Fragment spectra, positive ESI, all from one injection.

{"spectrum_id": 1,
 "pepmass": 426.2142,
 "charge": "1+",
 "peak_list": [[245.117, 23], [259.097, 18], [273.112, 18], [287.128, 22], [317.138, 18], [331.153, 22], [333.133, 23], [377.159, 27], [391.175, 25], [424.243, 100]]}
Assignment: Neutral losses: H2O + NH3 to 391.175. Best ion formula, uncertain: C21H32NO8+. (p = 0.76). Observed at 7.6 min.

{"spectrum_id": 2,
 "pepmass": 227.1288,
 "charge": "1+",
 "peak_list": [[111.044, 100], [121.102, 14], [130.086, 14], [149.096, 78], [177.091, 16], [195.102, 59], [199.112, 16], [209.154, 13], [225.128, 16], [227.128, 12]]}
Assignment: Neutral losses: CH4O to 195.102. Assigned ions: 195.102 C11H15O3+, 149.096 C10H13O+, 111.044 C6H7O2+. Likely formula C12H18O4 ([M+H]+, ion C12H19O4+). (p = 0.85). Observed at 7.6 min.

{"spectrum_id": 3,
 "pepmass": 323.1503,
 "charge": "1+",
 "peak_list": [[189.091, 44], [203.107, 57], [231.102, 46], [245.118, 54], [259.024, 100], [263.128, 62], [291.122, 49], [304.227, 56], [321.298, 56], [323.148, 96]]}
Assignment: Neutral losses: CH4O to 291.122, C2H4O2 to 263.128. Assigned ions: 263.128 C15H19O4+, 203.107 C13H15O2+. Likely formula C17H22O6 ([M+H]+, ion C17H23O6+). (p = 0.78). Observed at 7.6 min.

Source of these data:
Listed for the study as a whole: Synechococcus, environmental samples
Instrument: Q Exactive HF-X
Preparation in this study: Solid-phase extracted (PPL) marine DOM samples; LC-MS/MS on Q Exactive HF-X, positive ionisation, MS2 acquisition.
Method: positive mode, MS2, Q Exactive HF-X
Dataset: DOM Interlab-LCMS 2021 - lab 18
Keywords: DOM, Interlab LCMS
